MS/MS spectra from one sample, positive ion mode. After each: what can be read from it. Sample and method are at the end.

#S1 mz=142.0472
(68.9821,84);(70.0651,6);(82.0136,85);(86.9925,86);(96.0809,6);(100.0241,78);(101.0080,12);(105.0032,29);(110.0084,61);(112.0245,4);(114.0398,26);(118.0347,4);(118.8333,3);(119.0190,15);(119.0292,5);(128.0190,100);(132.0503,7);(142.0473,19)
The ion is C4H9NNaO3+. Another ion of the same compound would help confirm this. Much of the strong signal is not assigned to this ion. Eluted at 0.3 min.

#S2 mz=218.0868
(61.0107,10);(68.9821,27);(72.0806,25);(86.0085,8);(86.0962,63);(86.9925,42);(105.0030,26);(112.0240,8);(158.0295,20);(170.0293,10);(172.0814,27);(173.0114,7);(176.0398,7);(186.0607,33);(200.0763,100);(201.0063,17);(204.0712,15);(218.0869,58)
Mass differences fit H2O to 200.0763, CH4O to 186.0607, CH2O2 to 172.0814. Eluted at 0.3 min.

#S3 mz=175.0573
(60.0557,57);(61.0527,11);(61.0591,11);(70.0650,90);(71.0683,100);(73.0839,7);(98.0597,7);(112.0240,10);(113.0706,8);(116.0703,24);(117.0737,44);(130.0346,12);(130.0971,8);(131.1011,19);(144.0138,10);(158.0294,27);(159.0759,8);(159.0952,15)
By mass alone: 98.0597 C5H8NO+, 70.0650 C4H8N+. Commonly read as 70.0650 (proline immonium), though other structures fit. Eluted at 0.3 min.

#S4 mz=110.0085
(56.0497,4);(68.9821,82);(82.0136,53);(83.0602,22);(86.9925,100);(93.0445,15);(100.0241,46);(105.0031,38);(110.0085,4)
Likely magnesium adduct ion: MgC3H4NO2+. Eluted at 0.3 min.

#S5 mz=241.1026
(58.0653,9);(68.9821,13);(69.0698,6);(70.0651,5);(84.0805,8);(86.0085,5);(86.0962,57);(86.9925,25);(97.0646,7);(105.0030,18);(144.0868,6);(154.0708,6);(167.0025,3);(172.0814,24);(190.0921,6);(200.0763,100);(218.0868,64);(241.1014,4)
By mass alone: 97.0646 C6H9O+, 69.0698 C5H9+, 58.0653 C3H8N+. Eluted at 0.3 min.

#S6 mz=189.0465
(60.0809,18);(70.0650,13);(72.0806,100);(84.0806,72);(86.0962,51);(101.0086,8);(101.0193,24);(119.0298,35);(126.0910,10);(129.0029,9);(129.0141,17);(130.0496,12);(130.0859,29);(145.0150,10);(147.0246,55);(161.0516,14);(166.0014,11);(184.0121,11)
Mass differences fit CO to 161.0516. By mass alone: 130.0496 C5H8NO3+. Eluted at 0.3 min.

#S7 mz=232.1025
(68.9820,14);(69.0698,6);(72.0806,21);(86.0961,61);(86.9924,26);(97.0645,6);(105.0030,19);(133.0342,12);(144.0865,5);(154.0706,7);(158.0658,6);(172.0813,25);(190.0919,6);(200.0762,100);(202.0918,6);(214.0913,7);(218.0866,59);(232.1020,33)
Mass differences fit CH4O to 200.0762, C2H4O2 to 172.0813. Eluted at 0.3 min.

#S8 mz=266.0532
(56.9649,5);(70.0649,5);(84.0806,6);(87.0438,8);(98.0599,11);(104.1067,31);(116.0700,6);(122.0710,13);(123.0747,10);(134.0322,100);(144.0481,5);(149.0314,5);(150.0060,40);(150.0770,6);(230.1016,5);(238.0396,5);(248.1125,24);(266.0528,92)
[M+K]+ of C9H13N3O4; best candidate, uncertain: Deoxycytidine, N=c1ccn(C2CC(O)C(CO)O2)c(O)n1. Eluted at 0.3 min.
Chance of each structure for C9H13N3O4 [M+K]+: Deoxycytidine, N=c1ccn(C2CC(O)C(CO)O2)c(O)n1 (0.64); not listed (0.36)
Annotated peaks: 70.0649 C4H8N+ (loss of C5H5KN2O4); 84.0806 C5H10N+ (loss of C4H3KN2O4); 87.0438 C4H7O2+ (loss of C5H6KN3O2); 98.0599 C5H8NO+ (loss of C4H5KN2O3); 116.0700 C5H10NO2+ (loss of C4H3KN2O2); 122.0710 C6H8N3+ (loss of C3H5KO4); 150.0060 C4H5KN3O+ (loss of C5H8O3); 266.0528 C9H13KN3O4+ precursor

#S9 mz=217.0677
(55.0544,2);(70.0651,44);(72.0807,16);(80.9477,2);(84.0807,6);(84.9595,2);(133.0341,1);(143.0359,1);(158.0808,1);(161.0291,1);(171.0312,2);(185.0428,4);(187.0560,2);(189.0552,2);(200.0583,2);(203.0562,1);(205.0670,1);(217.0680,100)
By mass alone: 70.0651 C4H8N+. Commonly read as 70.0651 (proline immonium), though other structures fit. Eluted at 0.3 min.

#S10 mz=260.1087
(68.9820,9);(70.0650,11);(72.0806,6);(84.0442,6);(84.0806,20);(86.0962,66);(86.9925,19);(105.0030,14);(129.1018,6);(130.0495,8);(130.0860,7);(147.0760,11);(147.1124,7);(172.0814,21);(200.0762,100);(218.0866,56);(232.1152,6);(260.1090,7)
By mass alone: 130.0860 C6H12NO2+, 86.0962 C5H12N+, 84.0806 C5H10N+, 84.0442 C4H6NO+, 72.0806 C4H10N+, 70.0650 C4H8N+. Commonly read as 86.0962 (leucine or isoleucine immonium), 84.0806 (lysine or pipecolate immonium), though other structures fit. Eluted at 0.3 min.

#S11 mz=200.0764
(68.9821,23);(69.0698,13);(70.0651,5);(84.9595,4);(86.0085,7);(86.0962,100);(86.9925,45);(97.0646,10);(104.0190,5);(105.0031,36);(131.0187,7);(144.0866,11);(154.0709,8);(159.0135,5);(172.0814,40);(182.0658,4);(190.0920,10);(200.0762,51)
Best ion formula, uncertain: C6H10N5O3+. May be an in-source fragment. Much of the strong signal is not assigned to this ion. Eluted at 0.3 min.

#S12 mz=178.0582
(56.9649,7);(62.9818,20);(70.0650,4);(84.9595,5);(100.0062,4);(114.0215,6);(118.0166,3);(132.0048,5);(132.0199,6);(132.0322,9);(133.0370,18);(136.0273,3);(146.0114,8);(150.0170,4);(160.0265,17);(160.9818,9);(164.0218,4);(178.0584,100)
The ion is C6H9N3NaO2+. Eluted at 0.3 min.

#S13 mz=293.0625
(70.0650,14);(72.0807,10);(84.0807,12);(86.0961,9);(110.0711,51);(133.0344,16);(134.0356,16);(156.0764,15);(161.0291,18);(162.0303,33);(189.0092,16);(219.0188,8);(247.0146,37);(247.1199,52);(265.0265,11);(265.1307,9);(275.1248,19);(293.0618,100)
By mass alone: 156.0764 C6H10N3O2+, 110.0711 C5H8N3+, 86.0961 C5H12N+, 84.0807 C5H10N+, 72.0807 C4H10N+, 70.0650 C4H8N+. Commonly read as 110.0711 (histidine immonium), 86.0961 (leucine or isoleucine immonium), 84.0807 (lysine or pipecolate immonium), though other structures fit. Eluted at 0.3 min.

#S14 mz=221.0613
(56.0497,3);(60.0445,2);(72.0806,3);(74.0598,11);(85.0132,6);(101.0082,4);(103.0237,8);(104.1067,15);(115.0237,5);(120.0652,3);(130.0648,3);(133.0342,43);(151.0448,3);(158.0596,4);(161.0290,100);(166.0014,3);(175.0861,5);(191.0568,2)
No annotation. Eluted at 0.3 min.

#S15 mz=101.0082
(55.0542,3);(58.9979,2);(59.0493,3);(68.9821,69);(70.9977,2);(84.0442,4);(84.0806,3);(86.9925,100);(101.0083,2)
Likely magnesium adduct ion: MgC2H5O3+. Eluted at 0.3 min.

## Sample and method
Source: Mus musculus
Acquired on: Q Exactive
Time: 89 days post infection
Treatment: uninfected control
Method: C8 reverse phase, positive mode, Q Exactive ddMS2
Material: small intestine contents
Project: Mice GIMap Small-Intestine Positive
